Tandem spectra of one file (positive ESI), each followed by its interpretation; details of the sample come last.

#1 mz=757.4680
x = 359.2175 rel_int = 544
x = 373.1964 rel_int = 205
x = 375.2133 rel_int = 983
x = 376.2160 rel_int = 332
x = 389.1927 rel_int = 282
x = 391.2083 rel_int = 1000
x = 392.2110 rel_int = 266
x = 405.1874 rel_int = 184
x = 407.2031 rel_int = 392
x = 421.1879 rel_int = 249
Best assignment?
Ion C40H65N6O6S+, likely [M+H]+ of C40H64N6O6S; structure open. This scan alone may not settle the call. Estimated probability 0.80. tR 177 s.
Structure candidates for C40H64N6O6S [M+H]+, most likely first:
CCC(C)C(C(CC(=O)N1CCCC1C(OC)C(C)C(=O)NC(Cc1ccccc1)c1nccs1)OC)N(C)C(=O)C(NC(=O)C(C)(C)NC)C(C)C, p=0.13
CCC(C)C(C(CC(=O)N1CCCC1C(OC)C(C)C(=O)NC(Cc1ccccc1)c1nccs1)OC)N(C)C(=O)C(NC(=O)C(C)(C)CN)C(C)C, p=0.05
CCC(C)C(C(CC(=O)N1CCCC1C(OC)C(C)C(=O)NC(Cc1ccccc1)c1nccs1)OC)N(C)C(=O)C(NC(=O)C(N)C(C)C)C(C)C, p=0.03
not listed, p=0.79

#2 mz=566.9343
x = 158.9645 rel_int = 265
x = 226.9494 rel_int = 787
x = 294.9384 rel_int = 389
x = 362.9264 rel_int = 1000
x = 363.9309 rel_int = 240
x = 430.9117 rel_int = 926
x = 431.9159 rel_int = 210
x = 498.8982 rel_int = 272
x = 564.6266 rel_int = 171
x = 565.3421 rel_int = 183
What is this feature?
Likely inorganic or metal-containing ion. This scan alone may not settle the call. Estimated probability 0.75. tR 618 s.

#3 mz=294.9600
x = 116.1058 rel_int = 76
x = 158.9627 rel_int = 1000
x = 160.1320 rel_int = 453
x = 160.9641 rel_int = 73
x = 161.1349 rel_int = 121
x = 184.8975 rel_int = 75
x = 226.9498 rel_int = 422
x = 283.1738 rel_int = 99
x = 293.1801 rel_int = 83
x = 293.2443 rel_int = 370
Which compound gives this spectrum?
Likely inorganic or metal-containing ion. This scan alone may not settle the call. Estimated probability 0.55. tR 642 s.

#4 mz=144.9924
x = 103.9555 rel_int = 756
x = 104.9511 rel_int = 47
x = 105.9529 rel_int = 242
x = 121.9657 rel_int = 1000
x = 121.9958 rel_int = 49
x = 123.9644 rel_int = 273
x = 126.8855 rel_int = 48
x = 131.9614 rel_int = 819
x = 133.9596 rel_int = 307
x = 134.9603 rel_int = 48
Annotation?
Likely inorganic or metal-containing ion. Estimated probability 0.80. tR 663 s.

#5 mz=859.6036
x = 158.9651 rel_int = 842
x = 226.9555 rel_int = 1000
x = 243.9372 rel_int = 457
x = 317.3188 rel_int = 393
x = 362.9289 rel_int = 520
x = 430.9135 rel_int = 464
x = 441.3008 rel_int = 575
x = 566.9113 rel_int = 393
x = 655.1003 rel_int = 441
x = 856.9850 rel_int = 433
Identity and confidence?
Tentative composition C52H84NaO8+. This ion alone may not settle the call. tR 703 s.

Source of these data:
Sample origin: Cyanobacteria
MS platform: maXis
Study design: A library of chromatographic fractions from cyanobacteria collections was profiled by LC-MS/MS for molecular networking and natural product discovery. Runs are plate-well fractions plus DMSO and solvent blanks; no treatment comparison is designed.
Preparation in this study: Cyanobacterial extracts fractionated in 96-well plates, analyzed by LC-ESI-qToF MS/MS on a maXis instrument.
Method: LC-ESI-qToF MS/MS, maXis
Title: Cyanobacteria
